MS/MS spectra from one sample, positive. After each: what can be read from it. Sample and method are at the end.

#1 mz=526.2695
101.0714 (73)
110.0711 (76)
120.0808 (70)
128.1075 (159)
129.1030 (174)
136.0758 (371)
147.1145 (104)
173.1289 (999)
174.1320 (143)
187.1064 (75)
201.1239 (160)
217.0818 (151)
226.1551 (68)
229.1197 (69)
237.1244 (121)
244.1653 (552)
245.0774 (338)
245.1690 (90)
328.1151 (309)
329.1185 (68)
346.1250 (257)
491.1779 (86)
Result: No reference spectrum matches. No confident formula. Fragments with one fitting formula: 173.1289 C8H17N2O2+, 136.0758 C8H10NO+, 110.0711 C5H8N3+, 101.0714 C4H9N2O+. Commonly read as 136.0758 (tyrosine immonium), though other structures fit. RT 2.8 min.

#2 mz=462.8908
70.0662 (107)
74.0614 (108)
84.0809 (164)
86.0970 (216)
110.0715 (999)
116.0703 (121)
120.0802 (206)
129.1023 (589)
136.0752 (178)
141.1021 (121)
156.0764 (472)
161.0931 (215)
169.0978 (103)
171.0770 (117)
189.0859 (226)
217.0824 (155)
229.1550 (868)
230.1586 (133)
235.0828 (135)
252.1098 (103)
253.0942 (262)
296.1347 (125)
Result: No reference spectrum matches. No confident formula. Fragments with one fitting formula: 156.0764 C6H10N3O2+, 141.1021 C7H13N2O+, 136.0752 C8H10NO+, 129.1023 C6H13N2O+, 116.0703 C5H10NO2+, 110.0715 C5H8N3+, 84.0809 C5H10N+. Commonly read as 136.0752 (tyrosine immonium), 110.0715 (histidine immonium), 84.0809 (lysine or pipecolate immonium), though other structures fit. RT 2.8 min.

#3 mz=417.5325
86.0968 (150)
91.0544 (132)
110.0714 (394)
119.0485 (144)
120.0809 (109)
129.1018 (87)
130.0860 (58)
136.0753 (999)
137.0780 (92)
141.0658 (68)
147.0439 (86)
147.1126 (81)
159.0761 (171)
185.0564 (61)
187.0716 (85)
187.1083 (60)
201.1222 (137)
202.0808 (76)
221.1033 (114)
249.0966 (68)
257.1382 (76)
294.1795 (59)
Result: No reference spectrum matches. No confident formula. Fragments with one fitting formula: 159.0761 C6H11N2O3+, 147.1126 C6H15N2O2+, 141.0658 C6H9N2O2+, 136.0753 C8H10NO+, 130.0860 C6H12NO2+, 129.1018 C6H13N2O+, 110.0714 C5H8N3+, 91.0544 C7H7+, 86.0968 C5H12N+. Commonly read as 136.0753 (tyrosine immonium), 110.0714 (histidine immonium), though other structures fit. RT 2.7 min.

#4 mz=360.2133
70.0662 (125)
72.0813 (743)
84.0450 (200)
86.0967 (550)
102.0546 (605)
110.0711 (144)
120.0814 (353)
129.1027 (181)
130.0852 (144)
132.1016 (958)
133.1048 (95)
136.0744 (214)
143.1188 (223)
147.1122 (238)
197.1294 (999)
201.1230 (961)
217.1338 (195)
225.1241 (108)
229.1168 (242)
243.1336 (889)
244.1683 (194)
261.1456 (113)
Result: Tentatively Glu-Leu-Val, CC(C)CC(NC(=O)C(N)CCC(=O)O)C(=O)NC(C(=O)O)C(C)C or a related isomer (C16H29N3O6, [M+H]+). RT 2.8 min.
Assigned peaks: 72.0813 C4H10N+; 84.0450 C4H6NO+; 86.0967 C5H12N+; 102.0546 C4H8NO2+; 110.0711 C5H8N3+; 129.1027 C6H13N2O+; 132.1016 C6H14NO2+; 143.1188 C7H15N2O+; 147.1122 C6H15N2O2+; 197.1294 C10H17N2O2+; 201.1230 C9H17N2O3+; 217.1338 C13H17N2O+; 225.1241 C11H17N2O3+; 243.1336 C11H19N2O4+
Possible structures for C16H29N3O6 [M+H]+ (probability): 11% Val-Glu-Leu, CC(C)CC(NC(=O)C(CCC(=O)O)NC(=O)C(N)C(C)C)C(=O)O; 6% Glu-Leu-Val, CC(C)CC(NC(=O)C(N)CCC(=O)O)C(=O)NC(C(=O)O)C(C)C; 6% Val-Glu-Ile, CCC(C)C(NC(=O)C(CCC(=O)O)NC(=O)C(N)C(C)C)C(=O)O; 4% Glu-Val-Leu, CC(C)CC(NC(=O)C(NC(=O)C(N)CCC(=O)O)C(C)C)C(=O)O; 3% Glu-Ile-Val, CCC(C)C(NC(=O)C(N)CCC(=O)O)C(=O)NC(C(=O)O)C(C)C; 70% not listed

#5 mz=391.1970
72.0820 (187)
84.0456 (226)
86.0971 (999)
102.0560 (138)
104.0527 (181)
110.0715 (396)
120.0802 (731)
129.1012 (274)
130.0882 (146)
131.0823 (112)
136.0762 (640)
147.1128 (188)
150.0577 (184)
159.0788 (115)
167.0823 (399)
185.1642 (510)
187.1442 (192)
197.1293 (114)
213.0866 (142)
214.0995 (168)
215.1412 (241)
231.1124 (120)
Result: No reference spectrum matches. No confident formula. Fragments with one fitting formula: 147.1128 C6H15N2O2+, 110.0715 C5H8N3+. Commonly read as 110.0715 (histidine immonium), though other structures fit. RT 2.7 min.

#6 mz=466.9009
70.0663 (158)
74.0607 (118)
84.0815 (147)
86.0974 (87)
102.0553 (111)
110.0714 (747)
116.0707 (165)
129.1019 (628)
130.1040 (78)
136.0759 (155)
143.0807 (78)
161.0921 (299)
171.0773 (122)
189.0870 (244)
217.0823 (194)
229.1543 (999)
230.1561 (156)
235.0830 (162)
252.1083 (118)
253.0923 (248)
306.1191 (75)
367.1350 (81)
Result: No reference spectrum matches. No confident formula. Fragments with one fitting formula: 161.0921 C6H13N2O3+, 136.0759 C8H10NO+, 129.1019 C6H13N2O+, 116.0707 C5H10NO2+, 110.0714 C5H8N3+, 102.0553 C4H8NO2+. Commonly read as 136.0759 (tyrosine immonium), 110.0714 (histidine immonium), though other structures fit. RT 2.8 min.

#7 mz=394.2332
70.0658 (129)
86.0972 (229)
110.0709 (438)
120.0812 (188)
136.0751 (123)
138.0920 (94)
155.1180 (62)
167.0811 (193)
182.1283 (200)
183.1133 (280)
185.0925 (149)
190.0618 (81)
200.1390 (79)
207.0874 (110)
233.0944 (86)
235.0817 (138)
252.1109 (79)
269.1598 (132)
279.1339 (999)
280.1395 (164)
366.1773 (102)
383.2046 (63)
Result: C20H32N3O5+; most likely C20H31N3O5 as [M+H]+. No structure assigned. This scan alone may not settle the call. RT 2.7 min.
Assigned peaks: 70.0658 C4H8N+; 86.0972 C5H12N+; 110.0709 C5H8N3+; 136.0751 C8H10NO+; 138.0920 C8H12NO+; 155.1180 C8H15N2O+; 167.0811 C8H11N2O2+; 182.1283 C9H16N3O+; 183.1133 C9H15N2O2+; 185.0925 C8H13N2O3+; 190.0618 C9H8N3O2+; 200.1390 C9H18N3O2+; 279.1339 C14H19N2O4+
Possible structures for C20H31N3O5 [M+H]+ (probability): 6% Ile-Val-Tyr, CCC(C)C(N)C(=O)NC(C(=O)NC(Cc1ccc(O)cc1)C(=O)O)C(C)C; 4% Val-Ile-Tyr, CCC(C)C(NC(=O)C(N)C(C)C)C(=O)NC(Cc1ccc(O)cc1)C(=O)O; 90% not listed

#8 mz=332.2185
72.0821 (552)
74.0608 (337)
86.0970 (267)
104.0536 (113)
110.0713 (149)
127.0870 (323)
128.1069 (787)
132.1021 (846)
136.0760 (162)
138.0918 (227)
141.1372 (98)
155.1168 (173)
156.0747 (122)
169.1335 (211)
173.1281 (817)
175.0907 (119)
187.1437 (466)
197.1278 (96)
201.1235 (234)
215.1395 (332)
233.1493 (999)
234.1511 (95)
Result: C15H30N3O5+; most likely C15H29N3O5 as [M+H]+. No structure assigned. Class: Polypeptides. RT 2.7 min.
Assigned peaks: 74.0608 C3H8NO+; 86.0970 C5H12N+; 110.0713 C5H8N3+; 127.0870 C6H11N2O+; 128.1069 C7H14NO+; 132.1021 C6H14NO2+; 136.0760 C8H10NO+; 138.0918 C8H12NO+; 169.1335 C9H17N2O+; 173.1281 C8H17N2O2+; 187.1437 C9H19N2O2+; 197.1278 C10H17N2O2+; 201.1235 C9H17N2O3+; 215.1395 C10H19N2O3+; 233.1493 C10H21N2O4+
Possible structures for C15H29N3O5 [M+H]+ (probability): 9% Val-Thr-Ile, CCC(C)C(NC(=O)C(NC(=O)C(N)C(C)C)C(C)O)C(=O)O; 4% Val-Thr-Leu, CC(C)CC(NC(=O)C(NC(=O)C(N)C(C)C)C(C)O)C(=O)O; 87% not listed

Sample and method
Sample origin: Mus musculus
Mass spectrometer: impact
Method: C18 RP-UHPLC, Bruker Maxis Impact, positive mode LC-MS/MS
